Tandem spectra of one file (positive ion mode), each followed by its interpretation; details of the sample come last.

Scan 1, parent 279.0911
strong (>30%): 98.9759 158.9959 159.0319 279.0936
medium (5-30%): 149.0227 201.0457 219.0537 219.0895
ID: Reads as metal adduct ion. Estimated probability 0.56. RT 14.5 min.

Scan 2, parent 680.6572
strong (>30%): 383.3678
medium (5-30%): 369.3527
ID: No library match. Tentative formulas, best first: C43H86NO4+, score 0.29. RT 10.9 min.

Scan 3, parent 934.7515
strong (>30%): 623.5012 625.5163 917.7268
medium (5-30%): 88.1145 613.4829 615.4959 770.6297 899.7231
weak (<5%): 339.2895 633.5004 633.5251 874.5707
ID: Ion C59H100NO7+, likely [M+NH4]+ of C59H96O7; structure open. Estimated probability 0.88. RT 9.6 min.
Peak formulas, by exact mass: 917.7268: C59H97O7+ (loss of NH3); 770.6297: C48H84NO6+ (loss of C11H16O); 633.5251: C43H69O3+; 625.5163: C41H69O4+; 623.5012: C41H67O4+; 615.4959: C39H67O5+; 613.4829: C39H65O5+; 339.2895: C21H39O3+

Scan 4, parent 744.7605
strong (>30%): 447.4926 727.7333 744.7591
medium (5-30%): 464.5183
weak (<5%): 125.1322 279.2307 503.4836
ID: Ion C50H98NO2+, likely [M+NH4]+ of C50H94O2; structure open. Estimated probability 0.81. RT 11.5 min.
Peak formulas, by exact mass: 744.7591: C50H98NO2+ (precursor); 727.7333: C50H95O2+ (loss of NH3); 503.4836: C34H63O2+; 464.5183: C32H66N+; 447.4926: C32H63+; 279.2307: C18H31O2+; 125.1322: C9H17+
Ranked candidates for C50H94O2 [M+NH4]+: dotriacontyl (9Z,12Z,15Z)-octadeca-9,12,15-trienoate, CCC=CCC=CCC=CCCCCCCCC(=O)OCCCCCCCCCCCCCCCCCCCCCCCCCCCCCCCC 28%; CCC=CCC=CCC=CCCCCCCCC(=O)OCCCCCCCCCCCCCCCCCCCCCCCCCCCCC(C)CC 8%; CCC=CCC=CCC=CCCCCCCCC(=O)OCCCCCCCCCCCCCCCCCCCCCCCCCCCCCC(C)C 7%; something else 57%

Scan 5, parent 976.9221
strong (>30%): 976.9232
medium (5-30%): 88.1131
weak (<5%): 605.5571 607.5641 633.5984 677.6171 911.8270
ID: Ion formula probably C62H122NO6+. A better scan would help confirm this. Estimated probability 0.72. RT 11.1 min.
Peak formulas, by exact mass: 976.9232: C62H122NO6+ (precursor); 607.5641: C39H75O4+

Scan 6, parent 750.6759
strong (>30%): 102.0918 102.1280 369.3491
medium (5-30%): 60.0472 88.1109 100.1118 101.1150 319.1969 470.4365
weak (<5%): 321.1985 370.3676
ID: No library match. Tentative formulas, best first: C43H93NO6P+, score 0.21. Low-mass fragments fit 102.1280 C6H16N+, 102.0918 C5H12NO+, 100.1118 C6H14N+, 88.1109 C5H14N+. RT 10.8 min.

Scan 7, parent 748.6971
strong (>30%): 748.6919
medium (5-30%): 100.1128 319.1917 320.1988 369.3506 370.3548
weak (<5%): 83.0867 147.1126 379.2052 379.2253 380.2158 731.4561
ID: Ion formula probably C51H90NO2+. Estimated probability 0.43. RT 10.8 min.
Peak formulas, by exact mass: 748.6919: C51H90NO2+ (precursor); 369.3506: C27H45+; 83.0867: C6H11+

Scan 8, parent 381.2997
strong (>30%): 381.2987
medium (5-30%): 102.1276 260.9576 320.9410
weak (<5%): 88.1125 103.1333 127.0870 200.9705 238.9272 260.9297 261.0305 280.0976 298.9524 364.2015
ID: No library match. No formula scored well. Low-mass fragments fit 102.1276 C6H16N+, 88.1125 C5H14N+. RT 12.7 min.

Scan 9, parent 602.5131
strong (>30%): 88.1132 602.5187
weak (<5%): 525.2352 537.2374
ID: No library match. Tentative formulas, best first: C38H68NO4+, score 0.42. Low-mass fragments fit 88.1132 C5H14N+. RT 11.3 min.

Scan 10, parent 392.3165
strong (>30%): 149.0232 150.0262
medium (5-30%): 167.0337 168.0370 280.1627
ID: Ion formula probably C24H42NO3+. This spectrum alone may not be enough to confirm it. Estimated probability 0.77. RT 16.9 min.
Peak formulas, by exact mass: 149.0232: C8H5O3+

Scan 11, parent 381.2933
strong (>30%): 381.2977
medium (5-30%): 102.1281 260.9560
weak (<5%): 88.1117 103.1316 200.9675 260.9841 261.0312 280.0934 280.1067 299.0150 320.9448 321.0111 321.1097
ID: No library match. No formula scored well. Low-mass fragments fit 102.1281 C6H16N+, 88.1117 C5H14N+. RT 14.4 min.

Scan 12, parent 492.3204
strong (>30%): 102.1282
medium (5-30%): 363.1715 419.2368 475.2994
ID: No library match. Tentative formulas, best first: C28H47NO4P+, score 0.71. If right, neutral C28H46NO4P, [M+H]+. Assuming C28H47NO4P+: main product ions: 475.2994 C28H44O4P+, 419.2368 C24H36O4P+, 363.1715 C20H28O4P+, 102.1282 C6H16N+. RT 12.6 min.

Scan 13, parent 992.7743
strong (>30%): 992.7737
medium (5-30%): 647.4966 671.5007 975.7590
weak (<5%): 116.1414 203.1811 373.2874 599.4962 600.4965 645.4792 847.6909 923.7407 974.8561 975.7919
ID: Ion formula C65H102NO6+; adduct and structure open. A better scan would help confirm this. RT 9.9 min.

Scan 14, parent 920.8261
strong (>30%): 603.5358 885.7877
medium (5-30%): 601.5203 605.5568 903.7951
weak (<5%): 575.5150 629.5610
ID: Ion formula probably C57H110NO7+. RT 9.7 min.
Peak formulas, by exact mass: 903.7951: C57H107O7+ (loss of NH3); 885.7877: C57H105O6+ (loss of H2O + NH3); 603.5358: C39H71O4+

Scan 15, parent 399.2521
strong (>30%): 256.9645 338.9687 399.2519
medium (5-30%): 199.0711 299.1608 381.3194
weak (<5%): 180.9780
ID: Ion formula probably C18H40O7P+. RT 12.8 min.

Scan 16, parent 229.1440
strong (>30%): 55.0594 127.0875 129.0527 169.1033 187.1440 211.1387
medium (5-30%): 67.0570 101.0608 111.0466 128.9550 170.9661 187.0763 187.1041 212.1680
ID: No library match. No formula scored well. Low-mass fragments fit 101.0608 C5H9O2+. RT 17.9 min.

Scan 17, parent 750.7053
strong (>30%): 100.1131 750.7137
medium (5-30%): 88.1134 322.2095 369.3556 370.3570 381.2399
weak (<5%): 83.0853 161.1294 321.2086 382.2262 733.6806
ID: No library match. No formula scored well. Low-mass fragments fit 100.1131 C6H14N+, 83.0853 C6H11+. RT 11.0 min.

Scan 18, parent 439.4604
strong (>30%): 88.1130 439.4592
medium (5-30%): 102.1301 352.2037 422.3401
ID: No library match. Tentative formulas, best first: C28H59N2O+, score 0.11. Low-mass fragments fit 88.1130 C5H14N+. RT 14.9 min.

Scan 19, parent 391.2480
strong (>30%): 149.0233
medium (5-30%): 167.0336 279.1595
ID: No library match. Tentative formulas, best first: C23H35O5+, score 0.76. If right, neutral C23H34O5, [M+H]+. Assuming C23H35O5+: fragments: 279.1595 C16H23O4+, 167.0336 C8H7O4+, 149.0233 C8H5O3+. RT 15.0 min.

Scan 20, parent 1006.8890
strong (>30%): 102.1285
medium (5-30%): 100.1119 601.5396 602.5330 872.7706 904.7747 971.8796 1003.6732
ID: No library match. No formula scored well. Low-mass fragments fit 102.1285 C6H16N+, 100.1119 C6H14N+. RT 10.3 min.

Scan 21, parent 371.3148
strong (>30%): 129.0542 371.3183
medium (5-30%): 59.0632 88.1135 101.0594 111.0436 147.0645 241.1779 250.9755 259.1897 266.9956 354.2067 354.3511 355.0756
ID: Ion C22H43O4+, likely [M+H]+ of C22H42O4; structure open. RT 13.5 min.

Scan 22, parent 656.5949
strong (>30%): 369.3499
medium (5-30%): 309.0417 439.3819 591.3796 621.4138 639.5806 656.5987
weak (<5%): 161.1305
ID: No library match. Tentative formulas, best first: C43H78NO3+, score 0.29. RT 9.6 min.

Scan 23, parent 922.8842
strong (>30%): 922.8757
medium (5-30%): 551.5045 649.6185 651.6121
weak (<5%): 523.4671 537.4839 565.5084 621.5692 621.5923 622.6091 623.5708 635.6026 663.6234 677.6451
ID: Ion formula probably C58H116NO6+. A better scan would help confirm this. RT 11.5 min.

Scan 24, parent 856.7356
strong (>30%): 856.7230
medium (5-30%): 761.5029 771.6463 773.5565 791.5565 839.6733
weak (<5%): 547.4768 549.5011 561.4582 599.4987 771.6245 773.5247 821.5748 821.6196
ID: Ion formula probably C54H98NO6+. RT 9.6 min.

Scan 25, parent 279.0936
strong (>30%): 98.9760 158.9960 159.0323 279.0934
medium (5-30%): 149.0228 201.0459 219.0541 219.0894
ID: Reads as metal adduct ion. Estimated probability 0.62. RT 13.3 min.

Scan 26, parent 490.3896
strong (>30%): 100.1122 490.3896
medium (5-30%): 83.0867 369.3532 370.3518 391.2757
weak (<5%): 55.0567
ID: Ion C30H52NO4+, likely [M+H]+ of C30H51NO4; structure open. A better scan would help confirm this. Estimated probability 0.80. RT 11.4 min.
Peak formulas, by exact mass: 490.3896: C30H52NO4+ (precursor); 369.3532: C27H45+ (loss of C3H7NO4); 100.1122: C6H14N+; 83.0867: C6H11+

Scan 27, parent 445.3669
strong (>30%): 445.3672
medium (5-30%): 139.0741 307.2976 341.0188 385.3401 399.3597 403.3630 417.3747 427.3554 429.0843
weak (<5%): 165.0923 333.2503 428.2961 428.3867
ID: Ion formula probably C29H49O3+. This spectrum alone may not be enough to confirm it. RT 11.4 min.

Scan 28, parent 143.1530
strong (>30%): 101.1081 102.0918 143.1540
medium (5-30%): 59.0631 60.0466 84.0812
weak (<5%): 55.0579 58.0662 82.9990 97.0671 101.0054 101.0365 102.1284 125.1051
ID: Ion C8H19N2+, likely [M+H]+ of C8H18N2; structure open. RT 17.9 min.

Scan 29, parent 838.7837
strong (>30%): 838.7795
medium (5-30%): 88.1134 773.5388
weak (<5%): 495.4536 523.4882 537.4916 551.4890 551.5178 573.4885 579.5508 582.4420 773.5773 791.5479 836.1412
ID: Ion formula probably C52H104NO6+. RT 10.1 min.

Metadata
Species named by the depositors: Homo sapiens
Project: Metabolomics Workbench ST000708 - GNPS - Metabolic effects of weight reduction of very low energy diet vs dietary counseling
